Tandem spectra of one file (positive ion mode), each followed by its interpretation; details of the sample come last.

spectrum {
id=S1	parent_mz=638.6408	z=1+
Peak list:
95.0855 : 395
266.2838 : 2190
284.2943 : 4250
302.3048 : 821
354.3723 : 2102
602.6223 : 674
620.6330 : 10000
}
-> Likely the lipid Cer 41:0;O2 (C41H83NO3, [M+H]+). Observed at 65.7 min.
Assigned peaks: m/z 266.2838 C18H36N+ | m/z 284.2943 C18H38NO+ | m/z 302.3048 C18H40NO2+ | m/z 354.3723 C23H48NO+ | m/z 602.6223 C41H80NO+ | m/z 620.6330 C41H82NO2+

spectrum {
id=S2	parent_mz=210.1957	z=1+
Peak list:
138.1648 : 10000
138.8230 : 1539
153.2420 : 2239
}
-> The ion is C12H24N3+. A better scan would help confirm this. Much of the strong signal is not assigned to this ion. Observed at 65.7 min.

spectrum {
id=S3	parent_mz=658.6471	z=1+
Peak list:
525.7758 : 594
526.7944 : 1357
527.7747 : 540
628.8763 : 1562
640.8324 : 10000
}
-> The ion is C44H84NO2+. A better scan would help confirm this. Much of the strong signal is not assigned to this ion. Observed at 65.8 min.

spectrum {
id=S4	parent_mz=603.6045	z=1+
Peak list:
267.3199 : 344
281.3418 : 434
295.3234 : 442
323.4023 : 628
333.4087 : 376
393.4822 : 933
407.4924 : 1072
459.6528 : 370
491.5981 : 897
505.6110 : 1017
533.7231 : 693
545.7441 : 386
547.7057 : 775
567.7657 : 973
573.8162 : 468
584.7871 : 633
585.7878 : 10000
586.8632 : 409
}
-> Reads as inorganic or metal-containing ion. Observed at 65.9 min.

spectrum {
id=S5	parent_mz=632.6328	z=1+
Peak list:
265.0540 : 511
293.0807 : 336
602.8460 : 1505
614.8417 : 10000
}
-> Reads as inorganic or metal-containing ion. Observed at 65.9 min.

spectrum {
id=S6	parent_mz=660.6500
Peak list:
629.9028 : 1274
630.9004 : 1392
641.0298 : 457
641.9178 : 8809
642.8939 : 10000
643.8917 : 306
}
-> Reads as inorganic or metal-containing ion. Observed at 65.9 min.

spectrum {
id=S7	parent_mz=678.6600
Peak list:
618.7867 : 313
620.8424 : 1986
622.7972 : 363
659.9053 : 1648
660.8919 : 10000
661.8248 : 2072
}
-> Reads as inorganic or metal-containing ion. Observed at 65.9 min.

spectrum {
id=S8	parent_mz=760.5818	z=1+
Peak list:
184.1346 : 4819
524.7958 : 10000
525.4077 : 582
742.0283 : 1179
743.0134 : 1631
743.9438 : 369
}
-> Ion formula probably C42H83NO8P+. Much of the strong signal is not assigned to this ion. Observed at 66.0 min.

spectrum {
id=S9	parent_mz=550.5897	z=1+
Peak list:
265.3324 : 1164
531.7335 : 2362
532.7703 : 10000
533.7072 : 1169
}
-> The ion is C37H76NO+. A better scan would help confirm this. Observed at 66.0 min.

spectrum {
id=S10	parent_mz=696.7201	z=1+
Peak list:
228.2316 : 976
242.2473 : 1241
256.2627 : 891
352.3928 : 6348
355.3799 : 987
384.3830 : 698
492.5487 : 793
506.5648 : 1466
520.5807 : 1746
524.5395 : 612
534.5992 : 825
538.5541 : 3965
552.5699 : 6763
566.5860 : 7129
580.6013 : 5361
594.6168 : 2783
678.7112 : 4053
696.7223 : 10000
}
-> Reads as inorganic or metal-containing ion. Observed at 66.0 min.

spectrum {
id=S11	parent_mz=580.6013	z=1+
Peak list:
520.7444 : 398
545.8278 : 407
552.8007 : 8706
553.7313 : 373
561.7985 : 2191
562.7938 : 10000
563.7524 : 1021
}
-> The ion is C38H78NO2+. A better scan would help confirm this. Observed at 66.1 min.

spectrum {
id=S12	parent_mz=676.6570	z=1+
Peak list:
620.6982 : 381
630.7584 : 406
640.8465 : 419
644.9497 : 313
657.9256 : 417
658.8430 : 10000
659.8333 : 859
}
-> Reads as inorganic or metal-containing ion. Observed at 66.1 min.

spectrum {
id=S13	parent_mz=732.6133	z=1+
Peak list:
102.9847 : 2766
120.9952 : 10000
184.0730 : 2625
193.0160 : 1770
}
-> Ion formula probably C42H86NO6S+. Observed at 66.2 min.
Assigned peaks: m/z 102.9847 C3H3O2S+ | m/z 120.9952 C3H5O3S+ | m/z 184.0730 C9H12O4+• | m/z 193.0160 C6H9O5S+
Candidates for C42H82O6S [M+NH4]+, with the chance of each: octadecyl 3-(3-octadecoxy-3-oxopropyl)sulfonylpropanoate, CCCCCCCCCCCCCCCCCCOC(=O)CCS(=O)(=O)CCC(=O)OCCCCCCCCCCCCCCCCCC, p=24% | none of these, p=76%

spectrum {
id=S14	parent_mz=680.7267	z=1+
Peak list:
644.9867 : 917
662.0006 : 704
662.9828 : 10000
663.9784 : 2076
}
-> Reads as inorganic or metal-containing ion. A better scan would help confirm this. Observed at 66.2 min.

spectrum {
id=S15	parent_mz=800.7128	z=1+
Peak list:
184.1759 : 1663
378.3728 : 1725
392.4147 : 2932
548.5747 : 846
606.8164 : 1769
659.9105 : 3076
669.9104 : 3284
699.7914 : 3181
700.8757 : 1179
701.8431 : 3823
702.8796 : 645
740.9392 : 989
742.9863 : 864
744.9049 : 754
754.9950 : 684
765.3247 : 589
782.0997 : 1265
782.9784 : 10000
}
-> Ion formula probably C51H94NO5+. A better scan would help confirm this. Much of the strong signal is not assigned to this ion. Observed at 66.2 min.

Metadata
Source: Homo sapiens
Acquired on: LTQ Orbitrap Velos
Study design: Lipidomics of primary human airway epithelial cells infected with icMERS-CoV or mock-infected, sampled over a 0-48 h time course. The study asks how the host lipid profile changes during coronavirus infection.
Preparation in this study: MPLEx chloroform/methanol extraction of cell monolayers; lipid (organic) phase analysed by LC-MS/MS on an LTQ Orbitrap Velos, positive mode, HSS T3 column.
Material: primary human airway epithelial cells
Method: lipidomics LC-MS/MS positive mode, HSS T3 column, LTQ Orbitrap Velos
Treatment: mock infection
Time: 12 h
Project: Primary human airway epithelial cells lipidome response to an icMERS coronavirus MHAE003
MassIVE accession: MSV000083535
